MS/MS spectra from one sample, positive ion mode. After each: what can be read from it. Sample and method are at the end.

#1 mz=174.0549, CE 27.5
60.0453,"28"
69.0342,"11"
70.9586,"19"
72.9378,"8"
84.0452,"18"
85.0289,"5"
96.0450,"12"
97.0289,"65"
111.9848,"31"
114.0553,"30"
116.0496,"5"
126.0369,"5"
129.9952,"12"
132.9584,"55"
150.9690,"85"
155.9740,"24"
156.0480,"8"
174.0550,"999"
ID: Fragments with one fitting formula: 116.0496 C8H6N+, 97.0289 C5H5O2+, 96.0450 C5H6NO+, 85.0289 C4H5O2+, 69.0342 C4H5O+. No formula scored well. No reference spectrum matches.

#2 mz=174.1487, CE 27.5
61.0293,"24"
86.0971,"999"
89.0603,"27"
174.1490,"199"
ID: [M+H]+ of C9H19NO2; best candidate, uncertain: ethyl 3-(butylamino)propanoate, CCCCNCCC(=O)OCC. Likely class: Carboxylic acids and derivatives.
Peaks:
86.0971 C5H12N+ loss of C4H8O2
174.1490 precursor
Possible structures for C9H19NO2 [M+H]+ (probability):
ethyl 3-(butylamino)propanoate, CCCCNCCC(=O)OCC 0.64
something else 0.36

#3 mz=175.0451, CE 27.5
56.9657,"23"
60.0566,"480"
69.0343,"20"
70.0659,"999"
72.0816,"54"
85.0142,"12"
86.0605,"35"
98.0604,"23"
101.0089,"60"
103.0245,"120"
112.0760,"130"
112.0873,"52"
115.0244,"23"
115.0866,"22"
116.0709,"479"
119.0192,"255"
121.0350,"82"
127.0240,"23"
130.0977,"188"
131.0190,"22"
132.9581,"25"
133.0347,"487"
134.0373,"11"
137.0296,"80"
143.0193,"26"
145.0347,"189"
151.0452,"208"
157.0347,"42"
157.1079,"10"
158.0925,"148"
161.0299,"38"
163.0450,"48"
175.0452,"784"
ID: Mass differences fit CH2O to 145.0347, C2H2O to 133.0347. No formula scored well. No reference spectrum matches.

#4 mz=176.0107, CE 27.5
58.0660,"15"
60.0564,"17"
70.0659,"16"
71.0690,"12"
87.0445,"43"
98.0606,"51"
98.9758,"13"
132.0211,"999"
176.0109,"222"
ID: Mass differences fit CO2 to 132.0211. Formula candidates: C6H7ClNO3+ (score 0.50, explains 59%). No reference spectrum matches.

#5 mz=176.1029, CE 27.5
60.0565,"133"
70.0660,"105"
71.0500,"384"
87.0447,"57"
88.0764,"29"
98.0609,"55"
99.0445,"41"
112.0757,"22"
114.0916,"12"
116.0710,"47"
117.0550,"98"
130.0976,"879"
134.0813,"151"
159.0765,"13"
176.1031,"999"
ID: [M+H]+ of C6H13N3O3; best candidate, uncertain: 5-Guanidino-2-hydroxypentanoic acid, N=C(N)NCCCC(O)C(=O)O.
Peaks:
70.0660 C4H8N+ loss of C2H6N2O3
71.0500 C4H7O+ loss of C2H7N3O2
87.0447 C4H7O2+ loss of C2H7N3O
98.0609 C5H8NO+ loss of CH6N2O2
99.0445 C5H7O2+ loss of CH7N3O
116.0710 C5H10NO2+ loss of CH4N2O
117.0550 C5H9O3+ loss of CH5N3
130.0976 C5H12N3O+ loss of CH2O2
134.0813 C5H12NO3+ loss of CH2N2
176.1031 precursor
Possible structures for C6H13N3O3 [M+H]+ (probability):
5-Guanidino-2-hydroxypentanoic acid, N=C(N)NCCCC(O)C(=O)O 0.61
something else 0.39

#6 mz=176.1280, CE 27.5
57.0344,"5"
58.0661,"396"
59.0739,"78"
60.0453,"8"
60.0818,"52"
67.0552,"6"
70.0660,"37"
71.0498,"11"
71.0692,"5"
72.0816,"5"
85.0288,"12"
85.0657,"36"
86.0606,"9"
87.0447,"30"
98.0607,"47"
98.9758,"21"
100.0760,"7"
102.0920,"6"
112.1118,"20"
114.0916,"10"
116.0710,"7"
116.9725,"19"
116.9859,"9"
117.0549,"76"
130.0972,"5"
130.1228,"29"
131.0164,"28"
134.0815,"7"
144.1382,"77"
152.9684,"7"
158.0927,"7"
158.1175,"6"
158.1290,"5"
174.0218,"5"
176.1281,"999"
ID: C8H18NO3+; most likely C8H17NO3 as [M+H]+. No structure assigned.
Peaks:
58.0661 C3H8N+ loss of C5H10O3
60.0818 C3H10N+ loss of C5H8O3
70.0660 C4H8N+ loss of C4H10O3
85.0657 C5H9O+ loss of C3H9NO2
87.0447 C4H7O2+ loss of C4H11NO
98.0607 C5H8NO+ loss of C3H10O2
112.1118 C7H14N+ loss of CH2O2 + H2O
117.0549 C5H9O3+ loss of C3H9N
130.1228 C7H16NO+ loss of CH2O2
176.1281 precursor

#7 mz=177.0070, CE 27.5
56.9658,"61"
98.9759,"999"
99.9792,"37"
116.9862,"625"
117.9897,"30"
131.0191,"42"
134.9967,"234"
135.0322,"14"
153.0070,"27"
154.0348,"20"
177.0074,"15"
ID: Probably not a sample metabolite as such: calcium adduct ion, CaC4H9O5+.

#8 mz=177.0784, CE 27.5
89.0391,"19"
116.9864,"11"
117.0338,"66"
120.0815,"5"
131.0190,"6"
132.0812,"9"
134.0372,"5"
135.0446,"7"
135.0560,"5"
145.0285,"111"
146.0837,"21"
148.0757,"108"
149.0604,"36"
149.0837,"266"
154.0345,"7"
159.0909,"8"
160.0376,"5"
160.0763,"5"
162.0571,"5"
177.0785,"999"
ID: Mass differences fit CO to 149.0837. No formula scored well. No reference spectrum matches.

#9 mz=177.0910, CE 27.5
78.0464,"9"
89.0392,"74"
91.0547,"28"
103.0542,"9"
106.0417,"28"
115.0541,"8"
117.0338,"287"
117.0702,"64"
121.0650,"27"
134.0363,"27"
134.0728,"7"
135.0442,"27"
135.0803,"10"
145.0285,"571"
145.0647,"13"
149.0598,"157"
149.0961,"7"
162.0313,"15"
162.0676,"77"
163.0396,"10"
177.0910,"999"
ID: The ion is C11H13O2+.
Peaks:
89.0392 C7H5+ loss of C4H8O2
91.0547 C7H7+ loss of C4H6O2
117.0338 C8H5O+ loss of C3H8O
117.0702 C9H9+ loss of C2H4O2
121.0650 C8H9O+ loss of C3H4O
135.0442 C8H7O2+ loss of C3H6
149.0598 C9H9O2+ loss of C2H4
162.0676 C10H10O2+•
177.0910 precursor
Possible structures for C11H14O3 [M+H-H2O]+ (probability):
Methoxyeugenol, C=CCc1cc(OC)c(O)c(OC)c1 0.11
something else 0.89

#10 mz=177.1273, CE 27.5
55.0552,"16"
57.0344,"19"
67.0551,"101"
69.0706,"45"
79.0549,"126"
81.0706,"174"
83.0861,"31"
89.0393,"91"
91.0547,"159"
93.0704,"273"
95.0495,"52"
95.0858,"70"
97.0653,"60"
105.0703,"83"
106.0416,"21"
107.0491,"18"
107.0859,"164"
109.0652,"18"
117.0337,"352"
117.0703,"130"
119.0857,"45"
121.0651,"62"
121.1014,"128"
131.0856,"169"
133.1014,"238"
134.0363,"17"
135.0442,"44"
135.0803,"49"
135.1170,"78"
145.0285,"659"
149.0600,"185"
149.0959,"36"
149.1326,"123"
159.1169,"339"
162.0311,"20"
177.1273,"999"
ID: The ion is C12H17O+.
Peaks:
67.0551 C5H7+ loss of C7H10O
69.0706 C5H9+ loss of C7H8O
79.0549 C6H7+ loss of C6H10O
81.0706 C6H9+ loss of C6H8O
83.0861 C6H11+ loss of C6H6O
89.0393 C7H5+ loss of C5H12O
91.0547 C7H7+ loss of C5H10O
93.0704 C7H9+ loss of C5H8O
95.0495 C6H7O+ loss of C6H10
95.0858 C7H11+ loss of C5H6O
97.0653 C6H9O+ loss of C6H8
105.0703 C8H9+ loss of C4H8O
107.0859 C8H11+ loss of C4H6O
117.0703 C9H9+ loss of C3H8O
119.0857 C9H11+ loss of C3H6O
121.0651 C8H9O+ loss of C4H8
121.1014 C9H13+ loss of C3H4O
131.0856 C10H11+ loss of C2H6O
133.1014 C10H13+ loss of C2H4O
135.0803 C9H11O+ loss of C3H6
135.1170 C10H15+ loss of C2H2O
149.0959 C10H13O+ loss of C2H4
149.1326 C11H17+ loss of CO
159.1169 C12H15+ loss of H2O
177.1273 precursor

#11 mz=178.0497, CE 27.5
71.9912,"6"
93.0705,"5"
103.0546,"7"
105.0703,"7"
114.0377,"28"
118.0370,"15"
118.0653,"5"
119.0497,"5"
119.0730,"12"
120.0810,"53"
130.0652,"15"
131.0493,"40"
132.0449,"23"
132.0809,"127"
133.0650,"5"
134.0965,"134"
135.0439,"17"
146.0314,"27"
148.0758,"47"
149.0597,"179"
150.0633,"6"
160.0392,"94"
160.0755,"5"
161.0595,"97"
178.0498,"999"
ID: Best ion formula, uncertain: C9H8NO3+.

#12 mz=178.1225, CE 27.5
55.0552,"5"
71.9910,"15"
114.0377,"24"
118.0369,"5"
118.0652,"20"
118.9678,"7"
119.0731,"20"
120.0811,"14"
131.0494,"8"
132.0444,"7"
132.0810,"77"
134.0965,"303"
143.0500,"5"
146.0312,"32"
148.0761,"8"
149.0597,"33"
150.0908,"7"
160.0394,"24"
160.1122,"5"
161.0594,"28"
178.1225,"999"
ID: C11H16NO+; most likely C11H15NO as [M+H]+. No structure assigned.
Peaks:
118.0652 C8H8N+ loss of C3H8O
120.0811 C8H10N+ loss of C3H6O
132.0810 C9H10N+ loss of C2H6O
134.0965 C9H12N+ loss of C2H4O
178.1225 precursor

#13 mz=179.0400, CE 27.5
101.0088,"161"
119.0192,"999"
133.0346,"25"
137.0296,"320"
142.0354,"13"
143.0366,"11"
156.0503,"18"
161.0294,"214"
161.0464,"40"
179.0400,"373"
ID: Mass differences fit H2O to 161.0294, C2H2O to 137.0296, C2H4O2 to 119.0192. No formula scored well. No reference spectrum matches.

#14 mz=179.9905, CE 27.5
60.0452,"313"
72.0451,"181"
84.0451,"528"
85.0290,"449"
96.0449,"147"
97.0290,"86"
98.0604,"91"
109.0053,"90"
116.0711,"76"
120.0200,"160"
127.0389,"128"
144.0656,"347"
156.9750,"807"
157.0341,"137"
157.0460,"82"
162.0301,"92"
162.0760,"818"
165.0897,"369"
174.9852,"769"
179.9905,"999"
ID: No formula scored well. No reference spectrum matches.

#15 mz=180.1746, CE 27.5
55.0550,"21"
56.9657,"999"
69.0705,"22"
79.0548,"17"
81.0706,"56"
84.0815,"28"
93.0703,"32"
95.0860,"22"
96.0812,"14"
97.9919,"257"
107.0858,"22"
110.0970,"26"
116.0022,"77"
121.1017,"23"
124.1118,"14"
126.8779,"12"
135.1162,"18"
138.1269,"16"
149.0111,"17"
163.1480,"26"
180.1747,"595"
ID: Best ion formula, uncertain: C12H22N+. This spectrum alone may not be enough to confirm it. Much of the strong signal is not assigned to this ion.

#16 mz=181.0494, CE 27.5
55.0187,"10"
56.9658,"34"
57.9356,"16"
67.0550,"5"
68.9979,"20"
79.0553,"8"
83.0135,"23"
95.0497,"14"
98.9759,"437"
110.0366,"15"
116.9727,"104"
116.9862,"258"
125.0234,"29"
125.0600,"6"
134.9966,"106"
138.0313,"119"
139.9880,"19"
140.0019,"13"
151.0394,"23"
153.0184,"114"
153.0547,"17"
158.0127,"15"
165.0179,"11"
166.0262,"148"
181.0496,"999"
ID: The ion is C9H9O4+.

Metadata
Source given for the study: Coptis chinensis
Mass spectrometer: Q Exactive
Study: Reference metabolome of Coptis chinensis, several tissues, redundant spectra removed
